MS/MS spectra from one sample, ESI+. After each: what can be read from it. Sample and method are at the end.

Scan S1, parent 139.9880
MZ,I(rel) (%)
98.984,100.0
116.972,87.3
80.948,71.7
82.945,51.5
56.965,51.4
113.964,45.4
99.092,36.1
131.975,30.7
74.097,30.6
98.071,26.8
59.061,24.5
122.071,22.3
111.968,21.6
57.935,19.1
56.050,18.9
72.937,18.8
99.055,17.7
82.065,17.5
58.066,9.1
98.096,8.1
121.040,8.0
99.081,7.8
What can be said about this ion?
Reads as inorganic or metal-containing ion. This scan alone may not settle the call. Retention time: 5.0 min.

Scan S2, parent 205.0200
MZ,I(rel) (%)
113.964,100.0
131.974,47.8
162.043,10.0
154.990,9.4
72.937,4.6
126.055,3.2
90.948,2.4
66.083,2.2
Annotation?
Reads as inorganic or metal-containing ion. Retention time: 5.0 min.

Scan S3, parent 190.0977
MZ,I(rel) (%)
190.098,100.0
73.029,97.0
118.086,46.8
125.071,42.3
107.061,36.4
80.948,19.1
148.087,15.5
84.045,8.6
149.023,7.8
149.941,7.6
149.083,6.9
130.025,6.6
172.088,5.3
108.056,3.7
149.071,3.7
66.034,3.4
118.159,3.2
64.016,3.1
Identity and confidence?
The ion is C10H12N3O+. This scan alone may not settle the call. Retention time: 5.1 min.

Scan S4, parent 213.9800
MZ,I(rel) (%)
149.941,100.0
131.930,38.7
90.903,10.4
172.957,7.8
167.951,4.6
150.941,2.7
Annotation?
Reads as inorganic or metal-containing ion. Retention time: 5.1 min.

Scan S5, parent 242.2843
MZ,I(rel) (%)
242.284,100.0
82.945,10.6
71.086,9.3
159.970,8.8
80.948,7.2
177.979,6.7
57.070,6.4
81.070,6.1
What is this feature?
The ion is C16H36N+. Retention time: 5.1 min.

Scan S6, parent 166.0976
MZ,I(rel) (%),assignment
124.087,100.0,C6H10N3+
84.960,39.5,
166.098,37.8,precursor
125.071,9.3,C6H9N2O+
125.082,9.1,
83.061,8.5,C4H7N2+
102.970,8.1,
148.087,8.1,C8H10N3+
149.071,6.5,C8H9N2O+
142.967,4.5,
107.061,4.1,C6H7N2+
120.981,3.6,
84.045,3.5,
120.081,3.3,
59.061,2.7,
125.091,2.6,
143.997,2.1,
Which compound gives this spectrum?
Ion C8H12N3O+, likely [M+H]+ of C8H11N3O; structure open. Retention time: 5.1 min.
Ranked candidates for C8H11N3O [M+H]+: N-(2,4-diaminophenyl)acetamide, CC(=O)Nc1ccc(N)cc1N: 0.08 | CC(=O)Nc1cnc(C)nc1C (in silico): 0.05 | N-(2,5-dimethylpyrimidin-4-yl)acetamide, CC(=O)Nc1nc(C)ncc1C (in silico): 0.03 | not listed: 0.84

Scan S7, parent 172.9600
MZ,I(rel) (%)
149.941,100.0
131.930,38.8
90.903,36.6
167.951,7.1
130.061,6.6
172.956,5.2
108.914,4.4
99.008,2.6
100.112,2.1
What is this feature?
Reads as inorganic or metal-containing ion. Retention time: 5.1 min.

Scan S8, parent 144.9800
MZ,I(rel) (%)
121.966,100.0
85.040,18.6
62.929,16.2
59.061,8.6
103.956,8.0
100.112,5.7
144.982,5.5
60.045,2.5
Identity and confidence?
Not annotated. Retention time: 5.1 min.

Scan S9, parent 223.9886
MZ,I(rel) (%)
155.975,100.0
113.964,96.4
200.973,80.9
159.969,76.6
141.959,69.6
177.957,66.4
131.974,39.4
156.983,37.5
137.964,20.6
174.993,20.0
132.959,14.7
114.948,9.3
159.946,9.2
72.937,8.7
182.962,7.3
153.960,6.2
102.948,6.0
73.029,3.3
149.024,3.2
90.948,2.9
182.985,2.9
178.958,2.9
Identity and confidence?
Reads as inorganic or metal-containing ion. Retention time: 5.1 min.

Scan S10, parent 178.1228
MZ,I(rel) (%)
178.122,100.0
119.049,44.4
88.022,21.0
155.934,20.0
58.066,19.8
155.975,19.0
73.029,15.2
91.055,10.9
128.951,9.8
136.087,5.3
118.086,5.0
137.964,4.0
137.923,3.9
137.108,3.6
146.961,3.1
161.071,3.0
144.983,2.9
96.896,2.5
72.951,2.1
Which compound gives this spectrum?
The ion is C11H16NO+. Retention time: 5.1 min.

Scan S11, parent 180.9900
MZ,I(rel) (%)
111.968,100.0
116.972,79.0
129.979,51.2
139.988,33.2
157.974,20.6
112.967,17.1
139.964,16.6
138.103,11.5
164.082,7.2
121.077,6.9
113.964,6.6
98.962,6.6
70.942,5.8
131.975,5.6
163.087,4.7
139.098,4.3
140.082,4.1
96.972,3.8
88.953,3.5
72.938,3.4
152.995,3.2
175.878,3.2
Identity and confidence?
Reads as inorganic or metal-containing ion. Retention time: 5.1 min.

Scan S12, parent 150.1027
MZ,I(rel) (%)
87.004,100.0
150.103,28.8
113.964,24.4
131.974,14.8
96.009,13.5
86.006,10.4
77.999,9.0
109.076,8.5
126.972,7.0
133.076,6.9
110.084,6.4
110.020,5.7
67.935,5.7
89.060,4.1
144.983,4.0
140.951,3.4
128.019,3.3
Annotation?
The ion is C8H12N3+. This scan alone may not settle the call. Much of the strong signal is not assigned to this ion. Retention time: 5.2 min.

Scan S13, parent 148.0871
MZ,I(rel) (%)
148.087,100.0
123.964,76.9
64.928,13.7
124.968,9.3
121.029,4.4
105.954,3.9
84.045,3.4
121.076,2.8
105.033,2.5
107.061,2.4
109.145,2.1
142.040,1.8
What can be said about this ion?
Tentative composition C7H15OS+. What was isolated is the M+1 isotope of that ion. Retention time: 5.2 min.

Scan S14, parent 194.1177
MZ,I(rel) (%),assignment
194.118,100.0,precursor
135.044,51.8,C8H7O2+
58.066,19.2,C3H8N+
107.049,2.6,C7H7O+
89.060,1.5,
111.968,1.5,
95.049,1.5,
136.048,1.5,
167.070,1.1,
129.979,1.0,
Identity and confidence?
[M]+ of C11H16NO2; best candidate, uncertain: (4-carboxyphenyl)methyl-trimethylazanium, C[N+](C)(C)Cc1ccc(C(=O)O)cc1. Retention time: 5.2 min.
Ranked candidates for C11H16NO2 [M]+: (4-carboxyphenyl)methyl-trimethylazanium, C[N+](C)(C)Cc1ccc(C(=O)O)cc1: 0.58 | (3-carboxyphenyl)methyl-trimethylazanium, C[N+](C)(C)Cc1cccc(C(=O)O)c1: 0.06 | not listed: 0.36

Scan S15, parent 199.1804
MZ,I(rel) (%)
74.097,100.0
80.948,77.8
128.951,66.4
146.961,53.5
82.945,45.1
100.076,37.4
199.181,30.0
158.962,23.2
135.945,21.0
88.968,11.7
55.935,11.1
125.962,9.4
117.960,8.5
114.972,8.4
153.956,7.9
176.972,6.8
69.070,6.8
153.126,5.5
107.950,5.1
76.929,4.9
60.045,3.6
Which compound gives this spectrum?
Tentative composition C11H23N2O+. Much of the strong signal is not assigned to this ion. Retention time: 5.2 min.

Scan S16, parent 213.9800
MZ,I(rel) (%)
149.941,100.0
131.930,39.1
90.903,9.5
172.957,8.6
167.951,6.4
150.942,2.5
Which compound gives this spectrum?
Reads as inorganic or metal-containing ion. Retention time: 5.2 min.

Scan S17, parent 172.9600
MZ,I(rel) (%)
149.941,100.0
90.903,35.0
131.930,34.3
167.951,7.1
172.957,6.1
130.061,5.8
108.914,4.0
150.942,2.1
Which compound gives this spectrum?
Reads as inorganic or metal-containing ion. Retention time: 5.3 min.

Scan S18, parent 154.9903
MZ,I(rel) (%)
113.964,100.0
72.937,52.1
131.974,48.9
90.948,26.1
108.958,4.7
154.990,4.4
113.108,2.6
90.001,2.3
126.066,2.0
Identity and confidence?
Reads as inorganic or metal-containing ion. Retention time: 5.3 min.

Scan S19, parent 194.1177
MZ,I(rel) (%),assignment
194.118,100.0,precursor
135.044,51.0,C8H7O2+
58.066,15.9,C3H8N+
107.049,1.9,
111.968,1.5,
136.048,1.5,
89.060,1.1,
What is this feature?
[M]+ of C11H16NO2; best candidate, uncertain: (4-carboxyphenyl)methyl-trimethylazanium, C[N+](C)(C)Cc1ccc(C(=O)O)cc1. Retention time: 5.3 min.
Ranked candidates for C11H16NO2 [M]+: (4-carboxyphenyl)methyl-trimethylazanium, C[N+](C)(C)Cc1ccc(C(=O)O)cc1: 0.58 | (3-carboxyphenyl)methyl-trimethylazanium, C[N+](C)(C)Cc1cccc(C(=O)O)c1: 0.06 | not listed: 0.36

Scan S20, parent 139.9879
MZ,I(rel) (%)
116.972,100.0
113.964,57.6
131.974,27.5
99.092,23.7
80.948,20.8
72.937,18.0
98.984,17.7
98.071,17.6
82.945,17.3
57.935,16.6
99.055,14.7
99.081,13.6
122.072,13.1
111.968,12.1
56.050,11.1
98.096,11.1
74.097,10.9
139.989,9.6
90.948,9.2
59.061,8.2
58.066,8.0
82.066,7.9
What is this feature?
Reads as inorganic or metal-containing ion. This scan alone may not settle the call. Retention time: 5.4 min.

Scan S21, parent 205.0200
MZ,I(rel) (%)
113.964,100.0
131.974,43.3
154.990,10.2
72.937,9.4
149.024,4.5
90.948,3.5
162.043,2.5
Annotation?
Reads as inorganic or metal-containing ion. Retention time: 5.4 min.

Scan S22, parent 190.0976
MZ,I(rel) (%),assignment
190.098,100.0,precursor
73.029,69.6,
125.071,43.9,C6H9N2O+
107.061,40.4,C6H7N2+
118.086,30.0,
84.045,21.1,C4H6NO+
148.087,18.5,C8H10N3+
66.034,11.4,C4H4N+
64.016,9.7,
172.087,9.1,C10H10N3+
149.024,8.8,
149.082,4.8,
173.083,3.5,
58.066,3.5,C3H8N+
130.025,3.2,
87.019,2.4,
135.092,2.3,
What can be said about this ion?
Ion C10H12N3O+, likely [M+H]+ of C10H11N3O; structure open. Retention time: 5.4 min.
Ranked candidates for C10H11N3O [M+H]+: Cc1cc(C)n2c(=O)cc(C)nc2n1 (in silico): 0.11 | not listed: 0.89

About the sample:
Mass spectrometer: Q Exactive
Run type: blank
Method: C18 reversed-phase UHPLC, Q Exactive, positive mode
Dataset: EMP 500 Metabolomics
Keywords: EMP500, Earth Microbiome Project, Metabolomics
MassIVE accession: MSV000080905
